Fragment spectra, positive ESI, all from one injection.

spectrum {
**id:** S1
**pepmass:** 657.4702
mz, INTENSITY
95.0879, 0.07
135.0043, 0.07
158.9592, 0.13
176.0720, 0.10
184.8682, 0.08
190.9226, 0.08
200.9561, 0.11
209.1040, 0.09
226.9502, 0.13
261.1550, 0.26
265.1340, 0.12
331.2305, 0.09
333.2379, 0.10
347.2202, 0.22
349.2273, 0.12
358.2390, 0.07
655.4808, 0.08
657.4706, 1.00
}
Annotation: Tentative composition C38H66NaO7+. This scan alone may not settle the call. Retention 526 s.

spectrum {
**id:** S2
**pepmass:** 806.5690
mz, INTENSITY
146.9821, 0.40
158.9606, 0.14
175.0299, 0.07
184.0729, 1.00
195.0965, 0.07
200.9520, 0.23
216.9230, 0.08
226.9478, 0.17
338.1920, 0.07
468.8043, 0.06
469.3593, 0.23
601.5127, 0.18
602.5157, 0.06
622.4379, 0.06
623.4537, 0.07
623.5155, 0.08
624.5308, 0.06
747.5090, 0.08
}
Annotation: C46H81NO8P+; most likely C46H80NO8P as [M+H]+. No structure assigned. Class: Glycerophospholipids. Retention 531 s.
Peak assignments: 184.0729 C5H15NO4P+

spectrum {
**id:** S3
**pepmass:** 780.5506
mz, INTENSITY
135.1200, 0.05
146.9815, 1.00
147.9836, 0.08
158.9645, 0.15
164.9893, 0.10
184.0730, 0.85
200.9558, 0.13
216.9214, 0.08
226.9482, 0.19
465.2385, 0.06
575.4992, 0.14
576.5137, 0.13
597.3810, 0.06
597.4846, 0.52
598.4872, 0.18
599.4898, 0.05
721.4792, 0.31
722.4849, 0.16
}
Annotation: Tentative composition C44H79NO8P+. Class: Glycerophospholipids. Retention 540 s.
Peak assignments: 184.0730 C5H15NO4P+; 465.2385 C25H38O6P+; 575.4992 C37H67O4+; 576.5137 C40H66NO+; 721.4792 C41H70O8P+ (loss of C3H9N); 722.4849 C41H71O8P+•

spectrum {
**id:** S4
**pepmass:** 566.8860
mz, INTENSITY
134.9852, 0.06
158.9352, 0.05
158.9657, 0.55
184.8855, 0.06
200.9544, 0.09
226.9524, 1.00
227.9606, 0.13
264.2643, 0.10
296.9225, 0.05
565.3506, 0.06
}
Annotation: Reads as inorganic or metal-containing ion. Retention 547 s.

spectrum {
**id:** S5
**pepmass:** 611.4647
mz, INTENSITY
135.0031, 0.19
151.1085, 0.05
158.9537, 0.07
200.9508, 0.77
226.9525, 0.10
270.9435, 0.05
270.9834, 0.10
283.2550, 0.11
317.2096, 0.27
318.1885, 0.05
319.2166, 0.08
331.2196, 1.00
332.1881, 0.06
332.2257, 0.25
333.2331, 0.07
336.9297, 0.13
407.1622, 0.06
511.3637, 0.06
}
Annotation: Tentative composition C37H64NaO5+. This scan alone may not settle the call. Much of the strong signal is not assigned to this ion. Retention 560 s.

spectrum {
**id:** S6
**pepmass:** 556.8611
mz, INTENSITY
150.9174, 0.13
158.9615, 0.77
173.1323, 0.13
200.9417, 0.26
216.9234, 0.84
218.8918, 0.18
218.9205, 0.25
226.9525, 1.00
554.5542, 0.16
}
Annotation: Reads as inorganic or metal-containing ion. Retention 569 s.

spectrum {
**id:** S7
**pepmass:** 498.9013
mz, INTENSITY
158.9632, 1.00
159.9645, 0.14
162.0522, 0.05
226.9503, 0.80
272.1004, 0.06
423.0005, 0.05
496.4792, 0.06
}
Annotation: Reads as inorganic or metal-containing ion. Retention 570 s.

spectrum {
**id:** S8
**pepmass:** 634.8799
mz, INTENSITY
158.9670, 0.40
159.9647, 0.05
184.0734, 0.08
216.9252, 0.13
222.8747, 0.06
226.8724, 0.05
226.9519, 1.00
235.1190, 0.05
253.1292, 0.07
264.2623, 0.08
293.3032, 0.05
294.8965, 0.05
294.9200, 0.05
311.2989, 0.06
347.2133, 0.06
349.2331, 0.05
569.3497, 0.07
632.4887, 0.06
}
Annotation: Reads as inorganic or metal-containing ion. This scan alone may not settle the call. Retention 570 s.

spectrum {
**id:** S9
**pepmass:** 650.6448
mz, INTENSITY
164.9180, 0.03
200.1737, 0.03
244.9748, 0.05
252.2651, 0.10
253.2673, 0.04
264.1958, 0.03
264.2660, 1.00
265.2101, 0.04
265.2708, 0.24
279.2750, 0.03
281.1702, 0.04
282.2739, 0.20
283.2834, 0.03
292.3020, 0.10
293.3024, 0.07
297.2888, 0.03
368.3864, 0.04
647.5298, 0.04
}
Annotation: Tentative composition C42H84NO3+. This scan alone may not settle the call. Retention 571 s.

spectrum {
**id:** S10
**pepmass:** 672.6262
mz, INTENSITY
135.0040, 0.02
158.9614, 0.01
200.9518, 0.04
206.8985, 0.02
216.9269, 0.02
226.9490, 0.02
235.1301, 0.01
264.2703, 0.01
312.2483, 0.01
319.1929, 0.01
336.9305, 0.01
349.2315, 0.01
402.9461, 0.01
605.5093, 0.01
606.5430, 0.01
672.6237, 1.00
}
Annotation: Reads as inorganic or metal-containing ion. Retention 573 s.

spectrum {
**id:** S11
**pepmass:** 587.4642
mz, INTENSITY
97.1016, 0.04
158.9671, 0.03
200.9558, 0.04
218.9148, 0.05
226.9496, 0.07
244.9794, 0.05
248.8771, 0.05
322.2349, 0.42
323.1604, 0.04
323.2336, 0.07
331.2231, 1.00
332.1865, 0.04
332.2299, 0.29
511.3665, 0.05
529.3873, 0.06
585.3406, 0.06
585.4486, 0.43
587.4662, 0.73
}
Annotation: C35H64NaO5+; most likely C35H64O5 as [M+Na]+. No structure assigned. This scan alone may not settle the call. Retention 578 s.
Peak assignments: 97.1016 C7H13+; 331.2231 C19H32NaO3+; 529.3873 C31H54NaO5+ (loss of C4H10); 587.4662 C35H64NaO5+ (precursor)

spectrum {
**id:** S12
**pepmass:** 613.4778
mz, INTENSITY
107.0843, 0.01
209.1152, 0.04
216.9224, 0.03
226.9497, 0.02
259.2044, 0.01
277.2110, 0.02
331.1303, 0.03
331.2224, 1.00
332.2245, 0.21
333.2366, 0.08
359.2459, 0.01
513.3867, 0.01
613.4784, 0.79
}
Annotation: Candidate ion formulas, none certain: C34H65N2O7+ (score 0.59, explains 80%). Under C34H65N2O7+: fragment formulas: 333.2366 C16H33N2O5+, 331.2224 C16H31N2O5+. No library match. Retention 584 s.

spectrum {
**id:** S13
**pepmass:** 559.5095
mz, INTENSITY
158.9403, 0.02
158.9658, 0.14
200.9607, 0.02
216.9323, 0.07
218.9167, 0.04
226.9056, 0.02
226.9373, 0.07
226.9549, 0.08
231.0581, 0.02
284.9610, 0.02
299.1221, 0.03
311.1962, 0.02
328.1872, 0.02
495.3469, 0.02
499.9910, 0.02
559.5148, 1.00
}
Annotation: Reads as inorganic or metal-containing ion. Retention 588 s.

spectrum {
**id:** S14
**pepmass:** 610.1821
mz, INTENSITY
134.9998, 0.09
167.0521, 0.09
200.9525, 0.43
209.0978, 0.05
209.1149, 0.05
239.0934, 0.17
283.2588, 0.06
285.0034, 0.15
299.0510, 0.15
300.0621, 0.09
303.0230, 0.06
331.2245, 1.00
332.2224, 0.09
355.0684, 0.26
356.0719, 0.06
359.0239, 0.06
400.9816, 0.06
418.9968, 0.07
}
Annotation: Reads as siloxane background ion. This scan alone may not settle the call. Retention 588 s.

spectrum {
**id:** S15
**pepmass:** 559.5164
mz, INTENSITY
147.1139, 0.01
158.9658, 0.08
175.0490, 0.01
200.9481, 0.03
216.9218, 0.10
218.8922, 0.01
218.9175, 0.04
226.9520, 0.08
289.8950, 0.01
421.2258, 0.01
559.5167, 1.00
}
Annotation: Reads as inorganic or metal-containing ion. Retention 589 s.

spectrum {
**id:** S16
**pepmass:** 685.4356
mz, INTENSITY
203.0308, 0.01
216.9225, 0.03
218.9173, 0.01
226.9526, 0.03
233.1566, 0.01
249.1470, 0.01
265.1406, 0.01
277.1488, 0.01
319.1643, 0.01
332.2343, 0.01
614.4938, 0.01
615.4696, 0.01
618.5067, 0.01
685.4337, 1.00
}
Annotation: The ion is C42H63NaO4P+. This ion alone may not settle the call. Retention 589 s.

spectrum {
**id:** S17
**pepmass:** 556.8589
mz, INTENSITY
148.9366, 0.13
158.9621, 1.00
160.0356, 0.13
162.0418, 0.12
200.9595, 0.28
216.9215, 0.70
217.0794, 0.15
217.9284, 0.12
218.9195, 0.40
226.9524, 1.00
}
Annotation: Reads as inorganic or metal-containing ion. Retention 592 s.

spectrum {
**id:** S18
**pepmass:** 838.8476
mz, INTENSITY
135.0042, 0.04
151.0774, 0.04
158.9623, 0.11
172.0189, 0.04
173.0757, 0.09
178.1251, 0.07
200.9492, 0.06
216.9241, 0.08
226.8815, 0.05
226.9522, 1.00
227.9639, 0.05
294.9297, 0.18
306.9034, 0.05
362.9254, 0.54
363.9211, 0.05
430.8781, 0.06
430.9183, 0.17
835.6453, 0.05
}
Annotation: Reads as salt cluster ion (C12H8O20F6Na11+). Retention 595 s.

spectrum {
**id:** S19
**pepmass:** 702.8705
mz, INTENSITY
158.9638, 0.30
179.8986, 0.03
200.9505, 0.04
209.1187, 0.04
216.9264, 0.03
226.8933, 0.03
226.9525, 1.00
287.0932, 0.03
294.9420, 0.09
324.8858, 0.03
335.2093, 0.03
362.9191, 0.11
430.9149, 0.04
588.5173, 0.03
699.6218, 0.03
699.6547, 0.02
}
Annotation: Reads as salt cluster ion (C10O10F15Na6+). Retention 598 s.

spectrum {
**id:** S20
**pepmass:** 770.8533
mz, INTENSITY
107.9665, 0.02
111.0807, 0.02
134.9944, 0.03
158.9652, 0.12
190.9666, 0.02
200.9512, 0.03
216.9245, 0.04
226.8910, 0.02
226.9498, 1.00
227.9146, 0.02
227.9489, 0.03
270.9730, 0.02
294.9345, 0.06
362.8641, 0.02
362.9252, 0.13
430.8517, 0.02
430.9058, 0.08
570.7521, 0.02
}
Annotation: Reads as salt cluster ion (C11H7O18F6Na10+). This scan alone may not settle the call. Retention 607 s.

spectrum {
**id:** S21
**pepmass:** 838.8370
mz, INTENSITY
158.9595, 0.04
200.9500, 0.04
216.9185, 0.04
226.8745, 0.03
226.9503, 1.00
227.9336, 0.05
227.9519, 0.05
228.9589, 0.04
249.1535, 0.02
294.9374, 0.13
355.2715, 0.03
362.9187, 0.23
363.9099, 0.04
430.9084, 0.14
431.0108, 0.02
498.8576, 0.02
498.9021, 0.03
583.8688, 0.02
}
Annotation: Reads as salt cluster ion (C12H8O20F6Na11+). Retention 608 s.

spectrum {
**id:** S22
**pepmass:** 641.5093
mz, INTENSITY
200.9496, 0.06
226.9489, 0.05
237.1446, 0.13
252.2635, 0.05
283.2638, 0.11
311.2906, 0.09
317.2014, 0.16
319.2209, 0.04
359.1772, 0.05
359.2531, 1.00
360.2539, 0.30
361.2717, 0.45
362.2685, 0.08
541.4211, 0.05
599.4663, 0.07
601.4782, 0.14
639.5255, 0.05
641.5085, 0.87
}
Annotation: Reads as inorganic or metal-containing ion. This scan alone may not settle the call. Retention 609 s.

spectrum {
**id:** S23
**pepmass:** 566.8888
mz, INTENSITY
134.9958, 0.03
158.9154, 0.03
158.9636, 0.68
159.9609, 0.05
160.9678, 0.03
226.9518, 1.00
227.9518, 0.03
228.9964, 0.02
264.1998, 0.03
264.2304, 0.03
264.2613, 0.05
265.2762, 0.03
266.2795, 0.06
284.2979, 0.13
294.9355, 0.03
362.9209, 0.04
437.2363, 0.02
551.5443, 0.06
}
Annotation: Reads as inorganic or metal-containing ion. Retention 609 s.

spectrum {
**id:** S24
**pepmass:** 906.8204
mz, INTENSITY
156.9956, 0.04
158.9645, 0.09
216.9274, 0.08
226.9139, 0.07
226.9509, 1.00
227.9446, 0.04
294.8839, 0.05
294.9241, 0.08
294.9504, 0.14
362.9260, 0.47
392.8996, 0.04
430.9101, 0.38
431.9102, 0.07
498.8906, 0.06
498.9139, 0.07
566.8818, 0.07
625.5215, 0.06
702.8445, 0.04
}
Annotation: Reads as salt cluster ion (C13H13O26Na14+). Retention 612 s.

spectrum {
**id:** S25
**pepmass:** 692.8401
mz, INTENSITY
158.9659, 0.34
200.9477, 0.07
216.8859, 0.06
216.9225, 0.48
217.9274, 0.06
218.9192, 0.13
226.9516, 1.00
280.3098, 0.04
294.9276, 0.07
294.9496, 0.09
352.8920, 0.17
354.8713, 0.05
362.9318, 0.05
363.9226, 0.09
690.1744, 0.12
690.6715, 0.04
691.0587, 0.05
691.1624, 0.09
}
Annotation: Reads as inorganic or metal-containing ion. Retention 619 s.

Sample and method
Source given for the study: animalia
Mass spectrometer: maXis
Preparation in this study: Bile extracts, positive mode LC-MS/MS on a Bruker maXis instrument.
Material: bile
Method: positive mode LC-MS/MS, maXis
Data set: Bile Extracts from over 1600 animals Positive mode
Keywords: Bile Acids, Animals, Bile Salts
